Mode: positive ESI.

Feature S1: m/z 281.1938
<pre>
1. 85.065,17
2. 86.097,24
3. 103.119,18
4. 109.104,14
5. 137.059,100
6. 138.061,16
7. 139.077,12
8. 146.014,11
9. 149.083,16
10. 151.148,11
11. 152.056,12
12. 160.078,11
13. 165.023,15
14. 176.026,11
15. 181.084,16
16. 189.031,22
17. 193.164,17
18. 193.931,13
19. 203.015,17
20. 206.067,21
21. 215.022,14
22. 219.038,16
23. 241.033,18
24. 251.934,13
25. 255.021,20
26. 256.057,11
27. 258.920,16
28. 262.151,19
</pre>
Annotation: Low-mass fragments fit 151.148 C11H19+, 86.097 C5H12N+. Possible markers: 86.097 (leucine or isoleucine immonium). Retention 1.3 min.

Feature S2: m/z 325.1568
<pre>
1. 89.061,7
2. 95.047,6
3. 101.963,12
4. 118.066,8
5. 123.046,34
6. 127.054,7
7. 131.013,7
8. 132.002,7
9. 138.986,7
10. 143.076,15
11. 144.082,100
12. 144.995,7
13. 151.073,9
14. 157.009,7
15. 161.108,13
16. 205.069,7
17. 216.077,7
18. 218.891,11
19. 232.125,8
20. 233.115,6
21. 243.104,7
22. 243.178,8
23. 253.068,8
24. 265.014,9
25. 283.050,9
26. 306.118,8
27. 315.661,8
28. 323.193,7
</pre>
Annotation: C19H21N2O3+; most likely C19H20N2O3 as [M+H]+. No structure assigned. This scan alone may not settle the call. (p = 0.74). Retention 3.5 min.
Peak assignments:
161.108 C10H13N2+
144.082 C10H10N+
127.054 C10H7+
123.046 C7H7O2+
118.066 C8H8N+
Possible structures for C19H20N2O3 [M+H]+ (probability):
N-[2-(1H-indol-3-yl)ethyl]-2-(4-methoxyphenoxy)acetamide, COc1ccc(OCC(=O)NCCc2c[nH]c3ccccc23)cc1, p=0.07
O=C(CCc1ccc(O)c(O)c1)NCCc1c[nH]c2ccccc12 (in silico), p=0.03
none of these, p=0.90

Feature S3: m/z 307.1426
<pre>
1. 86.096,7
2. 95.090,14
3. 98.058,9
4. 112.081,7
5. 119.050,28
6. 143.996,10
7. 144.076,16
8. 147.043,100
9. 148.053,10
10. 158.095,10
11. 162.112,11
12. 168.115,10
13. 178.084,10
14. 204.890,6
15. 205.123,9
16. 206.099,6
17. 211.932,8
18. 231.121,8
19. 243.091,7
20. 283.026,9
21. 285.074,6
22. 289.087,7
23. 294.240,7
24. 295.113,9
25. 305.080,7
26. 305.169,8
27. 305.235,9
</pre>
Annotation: Tentative composition C19H19N2O2+. Retention 4.0 min.

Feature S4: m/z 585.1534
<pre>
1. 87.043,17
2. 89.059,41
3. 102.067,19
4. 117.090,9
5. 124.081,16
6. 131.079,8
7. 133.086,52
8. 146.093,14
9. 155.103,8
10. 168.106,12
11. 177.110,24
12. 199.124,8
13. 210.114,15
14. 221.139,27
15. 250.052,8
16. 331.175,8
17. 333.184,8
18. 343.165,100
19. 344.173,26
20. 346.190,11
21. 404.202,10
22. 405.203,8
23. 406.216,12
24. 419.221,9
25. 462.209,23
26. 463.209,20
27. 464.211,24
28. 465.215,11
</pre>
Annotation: Low-mass fragments fit 89.059 C4H9O2+, 87.043 C4H7O2+. Possible markers: 89.059 (polyethylene glycol unit). Retention 4.2 min.

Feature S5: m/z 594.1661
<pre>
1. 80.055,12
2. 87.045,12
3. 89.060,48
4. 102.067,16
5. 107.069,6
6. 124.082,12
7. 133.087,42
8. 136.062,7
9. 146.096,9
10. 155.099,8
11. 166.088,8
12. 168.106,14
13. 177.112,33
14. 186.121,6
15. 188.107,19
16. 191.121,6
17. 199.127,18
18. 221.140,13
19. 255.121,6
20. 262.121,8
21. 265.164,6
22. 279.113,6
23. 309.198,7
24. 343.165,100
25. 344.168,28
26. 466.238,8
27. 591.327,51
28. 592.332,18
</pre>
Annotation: Low-mass fragments fit 107.069 C4H11O3+, 89.060 C4H9O2+, 87.045 C4H7O2+. Possible markers: 89.060 (polyethylene glycol unit). Retention 4.2 min.

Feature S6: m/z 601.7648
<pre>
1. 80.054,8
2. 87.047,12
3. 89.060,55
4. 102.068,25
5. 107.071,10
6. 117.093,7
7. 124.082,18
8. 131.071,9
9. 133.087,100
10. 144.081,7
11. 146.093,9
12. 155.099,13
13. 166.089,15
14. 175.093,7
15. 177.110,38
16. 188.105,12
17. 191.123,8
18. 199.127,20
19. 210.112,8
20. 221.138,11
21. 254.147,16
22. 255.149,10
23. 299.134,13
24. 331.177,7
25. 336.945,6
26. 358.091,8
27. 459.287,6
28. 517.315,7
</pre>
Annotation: Low-mass fragments fit 144.081 C10H10N+, 107.071 C4H11O3+, 89.060 C4H9O2+. Possible markers: 89.060 (polyethylene glycol unit). Retention 4.2 min.

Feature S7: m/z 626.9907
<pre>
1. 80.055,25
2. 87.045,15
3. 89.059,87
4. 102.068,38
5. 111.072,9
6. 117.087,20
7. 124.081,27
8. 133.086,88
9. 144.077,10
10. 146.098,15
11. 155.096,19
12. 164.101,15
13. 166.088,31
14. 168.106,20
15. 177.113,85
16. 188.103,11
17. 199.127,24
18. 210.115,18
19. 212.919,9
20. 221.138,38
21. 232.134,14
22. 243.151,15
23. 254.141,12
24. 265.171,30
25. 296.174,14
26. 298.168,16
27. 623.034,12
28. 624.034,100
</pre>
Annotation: Low-mass fragments fit 146.098 C10H12N+, 89.059 C4H9O2+, 87.045 C4H7O2+. Possible markers: 89.059 (polyethylene glycol unit). Retention 4.2 min.

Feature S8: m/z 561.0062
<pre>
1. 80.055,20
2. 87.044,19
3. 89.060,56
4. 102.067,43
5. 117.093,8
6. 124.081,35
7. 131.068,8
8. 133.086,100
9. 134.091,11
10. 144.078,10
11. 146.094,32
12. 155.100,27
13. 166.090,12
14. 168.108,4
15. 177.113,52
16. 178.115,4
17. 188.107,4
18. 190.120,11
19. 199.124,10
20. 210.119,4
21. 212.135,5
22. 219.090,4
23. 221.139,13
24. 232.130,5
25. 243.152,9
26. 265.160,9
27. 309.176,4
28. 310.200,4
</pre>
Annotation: Low-mass fragments fit 89.060 C4H9O2+, 87.044 C4H7O2+. Possible markers: 89.060 (polyethylene glycol unit). Retention 4.3 min.

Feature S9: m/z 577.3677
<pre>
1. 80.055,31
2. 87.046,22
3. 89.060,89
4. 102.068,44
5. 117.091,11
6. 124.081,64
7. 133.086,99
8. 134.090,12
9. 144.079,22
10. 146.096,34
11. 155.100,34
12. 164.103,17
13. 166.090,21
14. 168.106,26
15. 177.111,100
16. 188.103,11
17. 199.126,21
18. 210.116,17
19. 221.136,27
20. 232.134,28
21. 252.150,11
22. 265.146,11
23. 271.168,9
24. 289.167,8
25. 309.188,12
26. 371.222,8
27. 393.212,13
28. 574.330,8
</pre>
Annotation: Low-mass fragments fit 89.060 C4H9O2+. Possible markers: 89.060 (polyethylene glycol unit). Retention 4.3 min.

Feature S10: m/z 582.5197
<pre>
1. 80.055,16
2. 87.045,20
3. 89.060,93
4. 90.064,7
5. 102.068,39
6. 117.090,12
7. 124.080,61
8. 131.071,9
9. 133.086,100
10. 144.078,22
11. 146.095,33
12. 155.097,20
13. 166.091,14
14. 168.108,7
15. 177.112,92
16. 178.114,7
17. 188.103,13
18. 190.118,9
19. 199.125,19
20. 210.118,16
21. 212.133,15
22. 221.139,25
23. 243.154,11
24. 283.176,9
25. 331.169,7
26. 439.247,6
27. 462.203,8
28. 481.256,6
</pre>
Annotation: Low-mass fragments fit 89.060 C4H9O2+, 87.045 C4H7O2+. Possible markers: 89.060 (polyethylene glycol unit). Retention 4.3 min.

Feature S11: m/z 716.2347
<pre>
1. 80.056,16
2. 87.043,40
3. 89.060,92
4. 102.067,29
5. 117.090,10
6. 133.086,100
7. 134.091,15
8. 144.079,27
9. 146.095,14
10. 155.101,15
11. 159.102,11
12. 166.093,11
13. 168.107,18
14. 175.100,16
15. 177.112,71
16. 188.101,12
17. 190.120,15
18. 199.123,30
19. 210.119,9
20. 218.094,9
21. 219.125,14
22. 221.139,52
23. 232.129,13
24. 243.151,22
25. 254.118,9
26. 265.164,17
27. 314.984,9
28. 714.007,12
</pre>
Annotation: Low-mass fragments fit 89.060 C4H9O2+, 87.043 C4H7O2+. Possible markers: 89.060 (polyethylene glycol unit). Retention 4.3 min.

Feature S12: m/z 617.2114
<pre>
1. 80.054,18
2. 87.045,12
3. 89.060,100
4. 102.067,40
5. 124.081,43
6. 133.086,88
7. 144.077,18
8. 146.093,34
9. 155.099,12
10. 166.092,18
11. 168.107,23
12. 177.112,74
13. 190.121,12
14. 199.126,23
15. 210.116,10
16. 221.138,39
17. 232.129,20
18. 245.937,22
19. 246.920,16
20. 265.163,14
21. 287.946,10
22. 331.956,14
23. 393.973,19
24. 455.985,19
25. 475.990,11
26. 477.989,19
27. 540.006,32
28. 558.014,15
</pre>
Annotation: Low-mass fragments fit 89.060 C4H9O2+, 87.045 C4H7O2+. Possible markers: 89.060 (polyethylene glycol unit). Retention 4.3 min.

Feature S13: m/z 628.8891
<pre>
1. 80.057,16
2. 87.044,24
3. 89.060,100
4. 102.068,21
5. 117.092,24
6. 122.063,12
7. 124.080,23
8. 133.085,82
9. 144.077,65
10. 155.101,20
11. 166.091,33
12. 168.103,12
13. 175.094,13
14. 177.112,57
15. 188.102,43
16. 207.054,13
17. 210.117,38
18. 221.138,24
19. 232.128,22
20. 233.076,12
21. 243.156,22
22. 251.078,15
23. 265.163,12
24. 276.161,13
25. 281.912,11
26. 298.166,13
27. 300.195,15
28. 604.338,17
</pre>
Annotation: Low-mass fragments fit 117.092 C6H13O2+, 89.060 C4H9O2+, 87.044 C4H7O2+. Possible markers: 89.060 (polyethylene glycol unit). Retention 4.3 min.

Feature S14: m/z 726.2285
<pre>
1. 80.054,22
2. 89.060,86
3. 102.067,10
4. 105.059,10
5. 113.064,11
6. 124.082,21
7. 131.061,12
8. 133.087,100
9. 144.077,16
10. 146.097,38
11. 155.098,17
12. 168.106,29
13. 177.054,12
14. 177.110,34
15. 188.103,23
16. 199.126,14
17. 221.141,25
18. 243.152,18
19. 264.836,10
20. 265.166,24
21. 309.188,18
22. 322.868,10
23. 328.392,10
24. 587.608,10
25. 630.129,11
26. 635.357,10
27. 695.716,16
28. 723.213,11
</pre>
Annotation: Low-mass fragments fit 146.097 C10H12N+, 89.060 C4H9O2+. Possible markers: 89.060 (polyethylene glycol unit). Retention 4.3 min.

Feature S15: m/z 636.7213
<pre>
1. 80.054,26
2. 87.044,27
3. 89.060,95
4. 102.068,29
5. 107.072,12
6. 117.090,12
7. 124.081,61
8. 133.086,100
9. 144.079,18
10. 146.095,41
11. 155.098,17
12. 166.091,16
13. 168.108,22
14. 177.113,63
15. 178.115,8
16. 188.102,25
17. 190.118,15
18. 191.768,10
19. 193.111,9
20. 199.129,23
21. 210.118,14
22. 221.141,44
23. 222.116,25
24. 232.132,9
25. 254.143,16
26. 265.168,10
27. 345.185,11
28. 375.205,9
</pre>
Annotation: Low-mass fragments fit 89.060 C4H9O2+, 87.044 C4H7O2+. Possible markers: 89.060 (polyethylene glycol unit). Retention 4.3 min.

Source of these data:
Organism: Homo sapiens
Mass spectrometer: impact
Time: day 12
Extract: ethanol-water (9:1)
Clinical group: healthy
Material: feces
Method: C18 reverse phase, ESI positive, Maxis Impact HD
Study: Malawi Legume Study
Repository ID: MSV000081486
